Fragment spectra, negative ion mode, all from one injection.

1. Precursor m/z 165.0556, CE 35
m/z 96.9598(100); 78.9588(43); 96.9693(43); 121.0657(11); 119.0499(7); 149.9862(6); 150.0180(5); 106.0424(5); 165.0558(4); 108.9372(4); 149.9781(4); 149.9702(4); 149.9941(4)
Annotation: Composition C9H9O3-; not identified further. Much of the strong signal is not assigned to this ion. The spectrum may be mixed. Eluted at 3.4 min.

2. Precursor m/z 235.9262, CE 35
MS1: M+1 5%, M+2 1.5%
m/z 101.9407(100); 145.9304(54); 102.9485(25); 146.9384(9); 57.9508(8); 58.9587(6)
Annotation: Reads as inorganic or metal-containing ion. Eluted at 3.4 min.

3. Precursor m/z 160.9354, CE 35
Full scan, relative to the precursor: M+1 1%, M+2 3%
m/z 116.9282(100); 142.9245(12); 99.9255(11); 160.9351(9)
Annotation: Reads as inorganic or metal-containing ion. Eluted at 3.4 min.

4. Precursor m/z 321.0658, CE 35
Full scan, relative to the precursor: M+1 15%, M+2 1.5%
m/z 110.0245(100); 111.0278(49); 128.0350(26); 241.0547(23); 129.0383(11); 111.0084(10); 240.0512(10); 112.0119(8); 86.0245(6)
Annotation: Likely formula C11H15NO10 ([M-H]-, ion C11H14NO10-). Class: Carboxylic acids and derivatives. What was isolated is the M+1 isotope of that ion. Eluted at 3.4 min.

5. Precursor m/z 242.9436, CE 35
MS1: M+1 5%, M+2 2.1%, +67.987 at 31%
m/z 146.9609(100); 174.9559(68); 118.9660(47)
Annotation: Reads as inorganic or metal-containing ion. Eluted at 3.4 min.

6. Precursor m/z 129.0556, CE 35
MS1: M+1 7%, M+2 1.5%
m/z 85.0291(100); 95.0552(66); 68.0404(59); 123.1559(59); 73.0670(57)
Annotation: Ion formula probably C6H9O3-. Much of the strong signal is not assigned to this ion. Eluted at 3.4 min.

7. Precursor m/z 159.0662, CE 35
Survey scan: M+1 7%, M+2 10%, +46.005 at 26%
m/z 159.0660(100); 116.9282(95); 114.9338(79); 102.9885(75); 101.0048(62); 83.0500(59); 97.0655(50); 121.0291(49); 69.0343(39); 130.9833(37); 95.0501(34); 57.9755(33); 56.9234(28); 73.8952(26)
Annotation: Ion formula probably C7H11O4-. A better scan would help confirm this. Much of the strong signal is not assigned to this ion. Eluted at 3.4 min.

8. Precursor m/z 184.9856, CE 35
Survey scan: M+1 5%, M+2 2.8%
m/z 116.9282(100); 78.9587(96) O3P-; 96.9693(72) H2O4P-; 99.9256(11); 138.9873(5)
Annotation: Likely formula C3H7O7P ([M-H]-, ion C3H6O7P-). Eluted at 3.4 min.
Candidates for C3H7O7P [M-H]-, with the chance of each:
  2-phosphoglyceric acid, O=C(O)C(CO)OP(=O)(O)O, p=0.34
  3-phosphoglyceric acid, O=C(O)C(O)COP(=O)(O)O, p=0.30
  phosphono 2,3-dihydroxypropanoate, O=C(OP(=O)(O)O)C(O)CO, p=0.04
  none of these, p=0.32

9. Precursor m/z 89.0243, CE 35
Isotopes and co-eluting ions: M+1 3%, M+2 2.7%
m/z 89.0241(100) C3H5O3- precursor; 71.0136(3) C3H3O2-; 87.0086(2); 60.9928(1) CHO3-; 62.0892(1)
Annotation: Ion formula probably C3H5O3-. Eluted at 3.4 min.
Candidates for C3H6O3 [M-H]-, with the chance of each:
  Lactic acid, CC(O)C(=O)O, p=0.07
  Dihydroxyacetone, O=C(CO)CO, p=0.07
  none of these, p=0.86

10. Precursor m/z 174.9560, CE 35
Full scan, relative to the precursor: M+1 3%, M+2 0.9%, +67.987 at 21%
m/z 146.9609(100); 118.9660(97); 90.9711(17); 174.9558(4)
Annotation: Reads as calcium adduct ion (CaC3H3O6-). Eluted at 3.5 min.

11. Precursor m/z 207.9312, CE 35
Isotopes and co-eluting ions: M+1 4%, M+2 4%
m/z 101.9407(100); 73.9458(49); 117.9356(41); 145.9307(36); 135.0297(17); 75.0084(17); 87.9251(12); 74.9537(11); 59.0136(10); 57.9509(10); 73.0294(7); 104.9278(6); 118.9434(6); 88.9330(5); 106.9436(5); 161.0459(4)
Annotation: Reads as inorganic or metal-containing ion. Eluted at 3.5 min.

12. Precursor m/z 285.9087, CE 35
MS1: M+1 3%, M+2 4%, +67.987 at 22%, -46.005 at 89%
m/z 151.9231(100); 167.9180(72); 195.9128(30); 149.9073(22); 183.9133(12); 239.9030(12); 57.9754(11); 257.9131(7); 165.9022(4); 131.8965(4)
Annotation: Reads as inorganic or metal-containing ion. Eluted at 3.5 min.

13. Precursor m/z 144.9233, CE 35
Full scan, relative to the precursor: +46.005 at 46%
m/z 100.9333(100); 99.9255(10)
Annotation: Reads as inorganic or metal-containing ion. Eluted at 3.5 min.

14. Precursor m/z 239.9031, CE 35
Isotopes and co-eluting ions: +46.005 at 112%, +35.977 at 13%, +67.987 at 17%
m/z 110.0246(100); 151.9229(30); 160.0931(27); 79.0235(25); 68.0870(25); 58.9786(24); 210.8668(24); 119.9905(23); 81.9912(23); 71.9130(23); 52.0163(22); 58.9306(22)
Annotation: Reads as inorganic or metal-containing ion. A better scan would help confirm this. Eluted at 3.5 min.

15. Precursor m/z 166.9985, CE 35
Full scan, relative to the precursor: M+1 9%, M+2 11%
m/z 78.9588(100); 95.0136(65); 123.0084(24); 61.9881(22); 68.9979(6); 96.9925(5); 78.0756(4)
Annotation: Composition C7H3O5-; not identified further. Much of the strong signal is not assigned to this ion. Eluted at 3.5 min.

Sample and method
Organism or sample type: Homo sapiens
MS platform: Thermo Fusion Tribrid Orbitrap
Study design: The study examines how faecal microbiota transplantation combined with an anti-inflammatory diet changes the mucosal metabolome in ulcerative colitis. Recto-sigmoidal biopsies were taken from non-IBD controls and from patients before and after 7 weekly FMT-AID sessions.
Material: colon biopsy
Clinical group: ulcerative colitis
Treatment: before FMT-AID
Sample metadata: factor: Pre-FMT; sample source: Biopsy
Dataset: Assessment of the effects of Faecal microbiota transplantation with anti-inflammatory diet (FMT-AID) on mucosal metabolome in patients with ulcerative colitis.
